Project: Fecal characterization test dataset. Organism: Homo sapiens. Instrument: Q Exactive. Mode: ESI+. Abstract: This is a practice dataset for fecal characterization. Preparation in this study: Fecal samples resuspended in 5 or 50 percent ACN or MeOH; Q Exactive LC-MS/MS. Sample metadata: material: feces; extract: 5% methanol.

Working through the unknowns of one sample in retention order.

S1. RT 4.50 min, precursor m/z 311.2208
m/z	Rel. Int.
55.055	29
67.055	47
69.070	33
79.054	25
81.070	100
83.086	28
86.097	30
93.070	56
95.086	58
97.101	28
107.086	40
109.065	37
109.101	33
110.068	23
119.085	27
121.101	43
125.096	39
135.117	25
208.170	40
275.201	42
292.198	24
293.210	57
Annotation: Precursor loses H2O to 293.210, 2 H2O to 275.201. Low-mass fragments fit 135.117 C10H15+, 125.096 C8H13O+, 121.101 C9H13+, 119.085 C9H11+, 109.101 C8H13+, 109.065 C7H9O+, 107.086 C8H11+, 97.101 C7H13+, 95.086 C7H11+, 93.070 C7H9+, 86.097 C5H12N+, 83.086 C6H11+, 81.070 C6H9+, 79.054 C6H7+, 69.070 C5H9+, 67.055 C5H7+, 55.055 C4H7+. Possible markers: 86.097 (leucine or isoleucine immonium).

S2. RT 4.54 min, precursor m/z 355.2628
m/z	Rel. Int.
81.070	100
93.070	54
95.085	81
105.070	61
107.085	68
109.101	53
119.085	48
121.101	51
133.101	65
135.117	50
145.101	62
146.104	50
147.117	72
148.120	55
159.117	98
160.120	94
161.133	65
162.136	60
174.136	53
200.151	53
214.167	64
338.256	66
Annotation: Best ion formula, uncertain: C24H35O2+. Estimated probability 0.58.
Fragment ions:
81.070 C6H9+
93.070 C7H9+
95.085 C7H11+
105.070 C8H9+
107.085 C8H11+
109.101 C8H13+
119.085 C9H11+
121.101 C9H13+
133.101 C10H13+
135.117 C10H15+
145.101 C11H13+
147.117 C11H15+
159.117 C12H15+ loss of C12H20O2
161.133 C12H17+ loss of C12H18O2

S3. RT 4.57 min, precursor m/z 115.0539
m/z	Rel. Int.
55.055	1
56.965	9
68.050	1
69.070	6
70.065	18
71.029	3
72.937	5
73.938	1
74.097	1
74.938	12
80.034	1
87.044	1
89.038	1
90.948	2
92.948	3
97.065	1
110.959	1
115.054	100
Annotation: Not annotated.

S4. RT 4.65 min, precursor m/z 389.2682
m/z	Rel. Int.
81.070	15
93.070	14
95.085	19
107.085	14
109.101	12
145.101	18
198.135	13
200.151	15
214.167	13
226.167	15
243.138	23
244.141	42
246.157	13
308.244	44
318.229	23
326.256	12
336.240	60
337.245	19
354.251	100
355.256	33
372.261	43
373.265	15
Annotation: The ion is C24H37O4+. Much of the strong signal is not assigned to this ion.

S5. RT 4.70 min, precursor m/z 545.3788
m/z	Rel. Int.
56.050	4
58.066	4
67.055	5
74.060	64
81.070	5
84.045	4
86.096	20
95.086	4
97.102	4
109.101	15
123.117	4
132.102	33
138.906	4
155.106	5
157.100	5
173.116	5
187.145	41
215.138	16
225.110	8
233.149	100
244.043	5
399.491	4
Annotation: C28H53N2O8+; most likely C28H52N2O8 as [M+H]+. No structure assigned. Estimated probability 0.84.
Fragment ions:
58.066 C3H8N+
67.055 C5H7+
74.060 C3H8NO+
81.070 C6H9+
86.096 C5H12N+
97.102 C7H13+
109.101 C8H13+
132.102 C6H14NO2+
155.106 C9H15O2+
187.145 C9H19N2O2+
215.138 C10H19N2O3+
233.149 C10H21N2O4+

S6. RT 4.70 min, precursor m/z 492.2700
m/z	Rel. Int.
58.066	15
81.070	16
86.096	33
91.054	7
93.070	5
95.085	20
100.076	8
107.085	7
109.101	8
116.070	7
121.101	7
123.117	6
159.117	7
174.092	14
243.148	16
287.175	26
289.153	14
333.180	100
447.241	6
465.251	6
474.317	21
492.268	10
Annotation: Low-mass fragments fit 159.117 C12H15+, 123.117 C9H15+, 121.101 C9H13+, 116.070 C5H10NO2+, 109.101 C8H13+, 107.085 C8H11+, 100.076 C5H10NO+, 95.085 C7H11+, 93.070 C7H9+, 91.054 C7H7+, 86.096 C5H12N+, 81.070 C6H9+, 58.066 C3H8N+. Possible markers: 86.096 (leucine or isoleucine immonium). Candidate ion formulas, none certain: C25H38N3O7+ (87% of fragment height).

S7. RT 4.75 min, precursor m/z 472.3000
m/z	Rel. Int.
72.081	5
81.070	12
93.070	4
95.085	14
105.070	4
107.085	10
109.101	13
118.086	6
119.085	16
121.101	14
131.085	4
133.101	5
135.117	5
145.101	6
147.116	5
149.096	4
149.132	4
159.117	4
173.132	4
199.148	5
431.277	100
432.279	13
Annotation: Low-mass fragments fit 147.116 C11H15+, 145.101 C11H13+, 121.101 C9H13+, 119.085 C9H11+, 118.086 C5H12NO2+, 109.101 C8H13+, 107.085 C8H11+, 95.085 C7H11+, 81.070 C6H9+, 72.081 C4H10N+. Candidate ion formulas, none certain: C23H42N3O7+ (94% of fragment height).

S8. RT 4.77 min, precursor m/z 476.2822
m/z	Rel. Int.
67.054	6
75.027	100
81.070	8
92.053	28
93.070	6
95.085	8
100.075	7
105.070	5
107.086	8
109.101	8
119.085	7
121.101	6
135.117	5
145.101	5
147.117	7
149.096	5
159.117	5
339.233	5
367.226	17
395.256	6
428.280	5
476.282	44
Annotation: C27H42NO4S+; most likely C27H41NO4S as [M+H]+. No structure assigned. Estimated probability 0.88.
Fragment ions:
67.054 C5H7+
75.027 C3H7S+
81.070 C6H9+
92.053 C3H10NS+
93.070 C7H9+
95.085 C7H11+
100.075 C5H10NO+
105.070 C8H9+
107.086 C8H11+
109.101 C8H13+
119.085 C9H11+
121.101 C9H13+
135.117 C10H15+
145.101 C11H13+
147.117 C11H15+
149.096 C10H13O+
159.117 C12H15+
339.233 C23H31O2+ loss of C4H11NO2S
367.226 C24H31O3+ loss of C3H11NOS
428.280 C26H38NO4+ loss of CH4S
476.282 C27H42NO4S+ (precursor)
Structure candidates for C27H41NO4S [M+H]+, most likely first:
CSCCNC(=O)CCC(C)C1CCC2C3CC(=O)C4CC(=O)CCC4(C)C3CC(=O)C12C (in silico) (17%)
CSCCNC(=O)CCC(C)C1CCC2C3C(=O)CC4CC(=O)CCC4(C)C3CC(=O)C12C (in silico) (6%)
none of these (77%)

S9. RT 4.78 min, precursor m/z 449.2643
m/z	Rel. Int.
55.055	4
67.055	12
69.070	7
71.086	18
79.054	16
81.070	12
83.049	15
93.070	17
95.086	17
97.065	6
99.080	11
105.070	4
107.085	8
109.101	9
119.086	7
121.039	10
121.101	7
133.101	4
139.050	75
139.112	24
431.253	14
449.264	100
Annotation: Candidate ion formulas, none certain: C24H37N2O6+ (100% of fragment height). Top candidate: [M+H]+ of C24H36N2O6. Assuming C24H37N2O6+: fragments: 431.253 C24H35N2O5+, 139.112 C9H15O+, 139.050 C6H7N2O2+, 133.101 C10H13+, 121.101 C9H13+, 121.039 C6H5N2O+, 119.086 C9H11+, 109.101 C8H13+, 107.085 C8H11+, 105.070 C8H9+, 99.080 C6H11O+, 97.065 C6H9O+, 95.086 C7H11+, 93.070 C7H9+, 83.049 C5H7O+, 81.070 C6H9+, 79.054 C6H7+, 71.086 C5H11+, 69.070 C5H9+, 67.055 C5H7+, 55.055 C4H7+.

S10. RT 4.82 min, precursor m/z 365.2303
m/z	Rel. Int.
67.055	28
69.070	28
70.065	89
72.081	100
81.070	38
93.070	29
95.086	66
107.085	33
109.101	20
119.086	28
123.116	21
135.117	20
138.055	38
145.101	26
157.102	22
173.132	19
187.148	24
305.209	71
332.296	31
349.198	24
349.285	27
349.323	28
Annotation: Precursor loses C2H4O2 to 305.209. Low-mass fragments fit 173.132 C13H17+, 145.101 C11H13+, 138.055 C7H8NO2+, 135.117 C10H15+, 123.116 C9H15+, 119.086 C9H11+, 109.101 C8H13+, 107.085 C8H11+, 95.086 C7H11+, 93.070 C7H9+, 81.070 C6H9+, 72.081 C4H10N+, 70.065 C4H8N+, 69.070 C5H9+, 67.055 C5H7+. Possible markers: 70.065 (proline immonium).

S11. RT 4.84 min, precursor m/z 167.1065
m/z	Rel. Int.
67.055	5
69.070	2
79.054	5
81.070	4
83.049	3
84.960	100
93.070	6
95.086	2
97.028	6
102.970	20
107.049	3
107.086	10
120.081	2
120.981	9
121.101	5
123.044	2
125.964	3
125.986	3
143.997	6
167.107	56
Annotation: Best ion formula, uncertain: C10H15O2+. Much of the strong signal is not assigned to this ion.

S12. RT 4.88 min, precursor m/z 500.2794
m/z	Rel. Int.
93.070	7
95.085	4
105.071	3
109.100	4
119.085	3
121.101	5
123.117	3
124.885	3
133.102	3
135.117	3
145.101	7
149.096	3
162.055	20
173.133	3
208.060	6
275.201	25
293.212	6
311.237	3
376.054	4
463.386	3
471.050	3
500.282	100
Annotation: C27H43NNaO4S+; most likely C27H43NO4S as [M+Na]+. No structure assigned. This ion alone may not settle the call. Estimated probability 0.87.
Fragment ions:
93.070 C7H9+
95.085 C7H11+
105.071 C8H9+
109.100 C8H13+
119.085 C9H11+
121.101 C9H13+
123.117 C9H15+
133.102 C10H13+
135.117 C10H15+
145.101 C11H13+
149.096 C10H13O+
162.055 C9H8NO2+
173.133 C13H17+
208.060 C10H10NO4+
275.201 C18H27O2+
293.212 C18H29O3+
500.282 C27H43NNaO4S+ (precursor)

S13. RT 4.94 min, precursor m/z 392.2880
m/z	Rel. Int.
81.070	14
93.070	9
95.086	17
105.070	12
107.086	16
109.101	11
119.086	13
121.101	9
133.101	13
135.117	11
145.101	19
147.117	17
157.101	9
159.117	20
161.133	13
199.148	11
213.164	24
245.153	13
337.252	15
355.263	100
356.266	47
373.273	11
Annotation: Tentatively cholic acid, CC(CCC(=O)O)C1CCC2C3C(O)CC4CC(O)CCC4(C)C3CC(O)C12C or a related isomer (C24H40O5, [M+H-H2O]+). What was isolated is the M+1 isotope of that ion. Estimated probability 0.55.

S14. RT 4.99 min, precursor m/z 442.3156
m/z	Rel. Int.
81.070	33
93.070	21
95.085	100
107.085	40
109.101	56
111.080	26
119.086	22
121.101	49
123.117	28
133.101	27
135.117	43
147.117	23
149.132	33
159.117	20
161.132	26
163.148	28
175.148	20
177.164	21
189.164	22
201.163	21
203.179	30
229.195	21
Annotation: The ion is C24H44NO6+. A better scan would help confirm this. Estimated probability 0.93.
Fragment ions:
81.070 C6H9+
93.070 C7H9+
95.085 C7H11+
107.085 C8H11+
109.101 C8H13+
111.080 C7H11O+
119.086 C9H11+
121.101 C9H13+
123.117 C9H15+
133.101 C10H13+
135.117 C10H15+
147.117 C11H15+
149.132 C11H17+
159.117 C12H15+
161.132 C12H17+
163.148 C12H19+
175.148 C13H19+
177.164 C13H21+
189.164 C14H21+
201.163 C15H21+
203.179 C15H23+
229.195 C17H25+

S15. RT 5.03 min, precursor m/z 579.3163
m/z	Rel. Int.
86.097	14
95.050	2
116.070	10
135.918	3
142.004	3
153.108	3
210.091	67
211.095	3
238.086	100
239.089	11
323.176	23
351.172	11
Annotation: Low-mass fragments fit 116.070 C5H10NO2+, 86.097 C5H12N+.

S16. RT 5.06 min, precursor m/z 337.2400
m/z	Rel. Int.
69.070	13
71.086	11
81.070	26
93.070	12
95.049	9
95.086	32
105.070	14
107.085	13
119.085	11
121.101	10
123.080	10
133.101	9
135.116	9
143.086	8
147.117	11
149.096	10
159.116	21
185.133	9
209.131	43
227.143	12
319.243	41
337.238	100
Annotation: Low-mass fragments fit 159.116 C12H15+, 147.117 C11H15+, 135.116 C10H15+, 133.101 C10H13+, 123.080 C8H11O+, 121.101 C9H13+, 119.085 C9H11+, 107.085 C8H11+, 105.070 C8H9+, 95.086 C7H11+, 95.049 C6H7O+, 93.070 C7H9+, 81.070 C6H9+, 71.086 C5H11+, 69.070 C5H9+.

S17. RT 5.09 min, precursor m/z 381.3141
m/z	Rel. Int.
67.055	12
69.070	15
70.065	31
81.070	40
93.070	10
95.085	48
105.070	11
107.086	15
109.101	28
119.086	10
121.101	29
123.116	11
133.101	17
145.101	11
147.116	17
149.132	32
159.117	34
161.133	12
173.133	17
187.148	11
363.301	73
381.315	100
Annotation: Low-mass fragments fit 173.133 C13H17+, 161.133 C12H17+, 159.117 C12H15+, 149.132 C11H17+, 147.116 C11H15+, 145.101 C11H13+, 133.101 C10H13+, 123.116 C9H15+, 121.101 C9H13+, 119.086 C9H11+, 109.101 C8H13+, 107.086 C8H11+, 105.070 C8H9+, 95.085 C7H11+, 93.070 C7H9+, 81.070 C6H9+, 70.065 C4H8N+, 69.070 C5H9+, 67.055 C5H7+. Possible markers: 70.065 (proline immonium).

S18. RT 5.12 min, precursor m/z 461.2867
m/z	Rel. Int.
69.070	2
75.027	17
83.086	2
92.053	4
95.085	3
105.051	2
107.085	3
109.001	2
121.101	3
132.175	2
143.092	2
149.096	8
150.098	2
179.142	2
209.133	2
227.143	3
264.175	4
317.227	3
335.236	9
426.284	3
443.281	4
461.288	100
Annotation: The ion is C25H42NaO6+. This ion alone may not settle the call.

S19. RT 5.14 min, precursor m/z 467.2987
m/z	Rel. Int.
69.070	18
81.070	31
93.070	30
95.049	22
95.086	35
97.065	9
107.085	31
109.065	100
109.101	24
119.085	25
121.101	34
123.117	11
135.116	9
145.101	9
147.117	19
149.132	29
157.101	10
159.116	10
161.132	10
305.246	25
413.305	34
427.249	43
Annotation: Precursor loses C6H10O5 to 305.246. Low-mass fragments fit 161.132 C12H17+, 159.116 C12H15+, 157.101 C12H13+, 149.132 C11H17+, 147.117 C11H15+, 145.101 C11H13+, 135.116 C10H15+, 123.117 C9H15+, 121.101 C9H13+, 119.085 C9H11+, 109.101 C8H13+, 109.065 C7H9O+, 107.085 C8H11+, 97.065 C6H9O+, 95.086 C7H11+, 95.049 C6H7O+, 93.070 C7H9+, 81.070 C6H9+, 69.070 C5H9+.

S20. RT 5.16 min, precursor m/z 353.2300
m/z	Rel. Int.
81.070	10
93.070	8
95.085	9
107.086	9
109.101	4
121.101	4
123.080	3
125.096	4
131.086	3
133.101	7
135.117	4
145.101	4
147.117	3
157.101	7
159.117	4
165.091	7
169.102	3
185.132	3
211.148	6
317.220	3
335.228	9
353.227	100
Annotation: Low-mass fragments fit 169.102 C13H13+, 159.117 C12H15+, 157.101 C12H13+, 147.117 C11H15+, 145.101 C11H13+, 135.117 C10H15+, 133.101 C10H13+, 131.086 C10H11+, 123.080 C8H11O+, 121.101 C9H13+, 109.101 C8H13+, 107.086 C8H11+, 95.085 C7H11+, 93.070 C7H9+, 81.070 C6H9+.

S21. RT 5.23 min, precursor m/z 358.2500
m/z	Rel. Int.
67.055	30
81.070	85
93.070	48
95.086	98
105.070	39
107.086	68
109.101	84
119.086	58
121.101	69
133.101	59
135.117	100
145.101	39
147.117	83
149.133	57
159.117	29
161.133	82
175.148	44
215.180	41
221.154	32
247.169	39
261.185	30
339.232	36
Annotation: Candidate ion formulas, none certain: C19H37NO3P+ (100% of fragment height). Top candidate: [M+H]+ of C19H36NO3P. Assuming C19H37NO3P+: peaks explained: 215.180 C16H23+, 175.148 C13H19+, 161.133 C12H17+, 159.117 C12H15+, 149.133 C11H17+, 147.117 C11H15+, 145.101 C11H13+, 135.117 C10H15+, 133.101 C10H13+, 121.101 C9H13+, 119.086 C9H11+, 109.101 C8H13+, 107.086 C8H11+, 105.070 C8H9+, 95.086 C7H11+, 93.070 C7H9+, 81.070 C6H9+, 67.055 C5H7+.

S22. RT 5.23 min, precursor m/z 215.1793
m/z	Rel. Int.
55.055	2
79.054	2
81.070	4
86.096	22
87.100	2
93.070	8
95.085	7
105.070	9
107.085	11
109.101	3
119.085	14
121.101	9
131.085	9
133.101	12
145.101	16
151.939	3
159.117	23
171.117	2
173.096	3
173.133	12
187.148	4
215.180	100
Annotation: Precursor loses C2H4 to 187.148, C3H6 to 173.133, C4H8 to 159.117. Low-mass fragments fit 173.133 C13H17+, 171.117 C13H15+, 159.117 C12H15+, 145.101 C11H13+, 133.101 C10H13+, 131.085 C10H11+, 121.101 C9H13+, 119.085 C9H11+, 109.101 C8H13+, 107.085 C8H11+, 105.070 C8H9+, 95.085 C7H11+, 93.070 C7H9+, 81.070 C6H9+, 79.054 C6H7+, 55.055 C4H7+.
